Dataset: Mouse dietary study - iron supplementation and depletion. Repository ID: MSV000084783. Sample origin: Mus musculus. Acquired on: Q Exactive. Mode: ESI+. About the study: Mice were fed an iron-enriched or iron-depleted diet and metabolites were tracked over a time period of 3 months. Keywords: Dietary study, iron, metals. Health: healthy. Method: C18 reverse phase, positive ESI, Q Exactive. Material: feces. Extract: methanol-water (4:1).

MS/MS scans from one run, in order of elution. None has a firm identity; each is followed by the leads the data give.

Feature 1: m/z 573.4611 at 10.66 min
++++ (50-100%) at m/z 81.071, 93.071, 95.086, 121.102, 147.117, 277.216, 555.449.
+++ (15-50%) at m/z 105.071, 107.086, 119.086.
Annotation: By mass alone: 147.117 C11H15+, 121.102 C9H13+, 119.086 C9H11+, 107.086 C8H11+, 105.071 C8H9+, 95.086 C7H11+, 93.071 C7H9+, 81.071 C6H9+.

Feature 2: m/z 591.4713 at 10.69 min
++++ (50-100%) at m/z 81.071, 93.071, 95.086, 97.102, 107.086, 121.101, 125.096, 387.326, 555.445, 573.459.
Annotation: Ranked ion formulas (unconfirmed): C35H63N2O5+ (90% of fragment height). By mass alone: 125.096 C8H13O+, 121.101 C9H13+, 107.086 C8H11+, 97.102 C7H13+, 95.086 C7H11+, 93.071 C7H9+, 81.071 C6H9+.

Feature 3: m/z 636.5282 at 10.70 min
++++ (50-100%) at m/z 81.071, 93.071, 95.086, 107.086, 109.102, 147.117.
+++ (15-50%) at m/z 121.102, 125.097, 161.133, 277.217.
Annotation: By mass alone: 161.133 C12H17+, 147.117 C11H15+, 125.097 C8H13O+, 121.102 C9H13+, 109.102 C8H13+, 107.086 C8H11+, 95.086 C7H11+, 93.071 C7H9+, 81.071 C6H9+.

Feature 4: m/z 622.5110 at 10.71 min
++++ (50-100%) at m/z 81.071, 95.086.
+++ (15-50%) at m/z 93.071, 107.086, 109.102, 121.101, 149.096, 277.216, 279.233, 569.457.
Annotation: By mass alone: 121.101 C9H13+, 109.102 C8H13+, 107.086 C8H11+, 95.086 C7H11+, 93.071 C7H9+, 81.071 C6H9+.

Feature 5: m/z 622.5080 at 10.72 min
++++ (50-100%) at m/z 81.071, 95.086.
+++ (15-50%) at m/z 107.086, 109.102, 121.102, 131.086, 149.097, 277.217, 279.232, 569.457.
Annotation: Tentative composition C37H68NO6+. Confidence 0.53.
Possible structures for C37H64O6 [M+NH4]+ (probability): 10% CCCCCC1OC1CC=CCCCCCCCC(=O)OCOC(=O)CCCCCCCC=CCC1OC1CCCCC | 4% CCCCCCCCCCC(O)C1CCC(C2CCC(C3CCC(CCCCCCCCCC4=CC(C)OC4=O)O3)O2)O1 | 4% Chamuvarinin, CCCCCCC1CCCC(C2CCC(C3CCC(C(O)CCCCCCCCCCCCC4=CC(C)OC4=O)O3)O2)O1 | 4% CCCCCCCCCCC(O)C1CCC(C2CCC(C(O)CCCCCCCCCC=CCC3=CC(C)OC3=O)O2)O1 | 3% CCCCCCCCCCCCC(O)C1CCC(C2CCC(CC=CCCCCCCC(O)CC3=CC(C)OC3=O)O2)O1 | 75% other
Annotated peaks: 81.071: C6H9+ | 95.086: C7H11+ | 107.086: C8H11+ | 109.102: C8H13+ | 121.102: C9H13+ | 131.086: C10H11+ | 149.097: C10H13O+ | 277.217: C18H29O2+ | 279.232: C18H31O2+ | 569.457: C37H61O4+ loss of 2 H2O + NH3

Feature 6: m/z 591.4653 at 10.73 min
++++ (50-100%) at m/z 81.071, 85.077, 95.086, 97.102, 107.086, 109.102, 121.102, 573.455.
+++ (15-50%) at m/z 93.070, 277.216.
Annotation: Mass differences fit H2O to 573.455. By mass alone: 121.102 C9H13+, 109.102 C8H13+, 107.086 C8H11+, 97.102 C7H13+, 95.086 C7H11+, 93.070 C7H9+, 85.077 C4H9N2+, 81.071 C6H9+.

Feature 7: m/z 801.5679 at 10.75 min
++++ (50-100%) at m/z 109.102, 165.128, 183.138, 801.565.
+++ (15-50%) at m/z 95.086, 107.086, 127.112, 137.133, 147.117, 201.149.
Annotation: By mass alone: 147.117 C11H15+, 137.133 C10H17+, 127.112 C8H15O+, 109.102 C8H13+, 107.086 C8H11+, 95.086 C7H11+.

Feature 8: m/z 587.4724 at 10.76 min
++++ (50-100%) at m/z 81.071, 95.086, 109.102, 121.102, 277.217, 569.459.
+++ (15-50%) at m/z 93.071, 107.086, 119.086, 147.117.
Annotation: Ranked ion formulas (unconfirmed): C34H67O5S+ (91% of fragment height). By mass alone: 147.117 C11H15+, 121.102 C9H13+, 119.086 C9H11+, 109.102 C8H13+, 107.086 C8H11+, 95.086 C7H11+, 93.071 C7H9+, 81.071 C6H9+.
